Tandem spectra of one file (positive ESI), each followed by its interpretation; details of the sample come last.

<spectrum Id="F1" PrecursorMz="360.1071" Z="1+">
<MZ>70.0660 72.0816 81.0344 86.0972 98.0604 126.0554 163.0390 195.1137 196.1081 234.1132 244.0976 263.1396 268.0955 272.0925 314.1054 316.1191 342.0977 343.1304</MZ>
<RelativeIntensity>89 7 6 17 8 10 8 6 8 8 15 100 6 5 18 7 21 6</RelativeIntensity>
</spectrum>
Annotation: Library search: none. Formula: undetermined. Neutral losses: H2O to 342.0977. Fragments with one fitting formula: 126.0554 C6H8NO2+, 98.0604 C5H8NO+, 86.0972 C5H12N+, 81.0344 C5H5O+, 72.0816 C4H10N+, 70.0660 C4H8N+. Eluted at 582 s.

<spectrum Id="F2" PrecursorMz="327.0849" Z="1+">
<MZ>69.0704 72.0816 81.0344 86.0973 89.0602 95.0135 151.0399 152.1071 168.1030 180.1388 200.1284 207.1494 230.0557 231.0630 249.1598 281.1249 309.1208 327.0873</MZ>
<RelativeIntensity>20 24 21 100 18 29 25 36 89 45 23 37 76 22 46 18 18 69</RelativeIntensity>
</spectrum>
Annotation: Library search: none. Formula: undetermined. Fragments with one fitting formula: 168.1030 C9H14NO2+, 95.0135 C5H3O2+, 89.0602 C4H9O2+, 86.0973 C5H12N+, 81.0344 C5H5O+, 72.0816 C4H10N+, 69.0704 C5H9+. Eluted at 583 s.

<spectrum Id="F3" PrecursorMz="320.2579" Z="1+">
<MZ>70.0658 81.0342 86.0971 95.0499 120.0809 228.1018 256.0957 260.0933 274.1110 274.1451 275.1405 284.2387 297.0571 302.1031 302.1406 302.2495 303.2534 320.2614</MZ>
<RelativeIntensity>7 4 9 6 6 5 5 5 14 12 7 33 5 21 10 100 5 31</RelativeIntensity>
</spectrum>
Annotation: Ion C20H34NO2+, likely [M+H]+ of C20H33NO2; structure open. Eluted at 582 s.
Annotated peaks: 320.2614 C20H34NO2+ (precursor) | 302.2495 C20H32NO+ (loss of H2O) | 284.2387 C20H30N+ (loss of 2 H2O) | 120.0809 C8H10N+ | 95.0499 C6H7O+ | 86.0971 C5H12N+ | 81.0342 C5H5O+ | 70.0658 C4H8N+

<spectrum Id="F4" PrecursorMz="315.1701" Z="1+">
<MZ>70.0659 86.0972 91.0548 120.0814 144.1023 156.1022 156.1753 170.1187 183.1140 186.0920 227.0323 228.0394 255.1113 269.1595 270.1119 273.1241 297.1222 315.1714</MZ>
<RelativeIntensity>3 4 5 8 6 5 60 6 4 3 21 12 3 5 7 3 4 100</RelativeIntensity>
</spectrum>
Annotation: Ion formula probably C18H23N2O3+. Eluted at 582 s.

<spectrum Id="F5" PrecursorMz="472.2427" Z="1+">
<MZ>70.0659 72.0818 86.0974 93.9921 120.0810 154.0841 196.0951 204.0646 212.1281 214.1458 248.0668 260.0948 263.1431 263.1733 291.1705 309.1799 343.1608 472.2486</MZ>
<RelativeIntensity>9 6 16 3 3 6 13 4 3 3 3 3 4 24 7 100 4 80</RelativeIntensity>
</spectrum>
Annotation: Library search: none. Formula: undetermined. Fragments with one fitting formula: 86.0974 C5H12N+, 70.0659 C4H8N+. Eluted at 582 s.

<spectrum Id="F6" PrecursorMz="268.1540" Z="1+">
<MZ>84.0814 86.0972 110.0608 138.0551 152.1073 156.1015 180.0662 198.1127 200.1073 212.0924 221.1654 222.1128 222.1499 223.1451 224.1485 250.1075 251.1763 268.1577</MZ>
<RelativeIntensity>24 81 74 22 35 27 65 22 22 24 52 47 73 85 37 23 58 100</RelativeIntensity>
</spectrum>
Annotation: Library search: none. Formula: undetermined. Neutral losses: CH2O2 to 222.1499, C2H6O to 222.1128, C4H8 to 212.0924. Fragments with one fitting formula: 152.1073 C9H14NO+, 138.0551 C7H8NO2+, 110.0608 C6H8NO+, 86.0972 C5H12N+, 84.0814 C5H10N+. Eluted at 582 s.

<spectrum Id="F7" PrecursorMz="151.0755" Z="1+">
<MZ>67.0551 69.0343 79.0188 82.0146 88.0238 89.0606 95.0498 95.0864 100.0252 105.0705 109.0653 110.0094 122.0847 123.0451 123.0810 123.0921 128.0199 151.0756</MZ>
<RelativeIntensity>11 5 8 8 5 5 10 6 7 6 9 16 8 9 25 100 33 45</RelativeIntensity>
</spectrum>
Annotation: Ion formula C9H11O2+; adduct and structure open. Possibly formed in the source. Eluted at 583 s.

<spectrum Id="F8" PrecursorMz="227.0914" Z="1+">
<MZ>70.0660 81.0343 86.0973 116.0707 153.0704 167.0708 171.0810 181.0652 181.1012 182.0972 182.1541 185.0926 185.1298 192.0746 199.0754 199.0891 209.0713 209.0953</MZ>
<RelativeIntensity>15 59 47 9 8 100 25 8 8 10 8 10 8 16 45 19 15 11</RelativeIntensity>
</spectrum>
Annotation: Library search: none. Formula: undetermined. Neutral losses: C2H4O2 to 167.0708, C6H10O4 to 81.0343. Fragments with one fitting formula: 116.0707 C5H10NO2+, 81.0343 C5H5O+, 70.0660 C4H8N+. Eluted at 583 s.

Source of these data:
Source given for the study: cereal vinegar sediment (food)
Instrument: Q Exactive HF-X
Method: positive mode, HSS T3, Q Exactive HF-X
Extract: 80% methanol
Material: cereal vinegar sediment
Data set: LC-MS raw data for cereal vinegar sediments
Tags: cereal vinegar sediment, LC-MS
Repository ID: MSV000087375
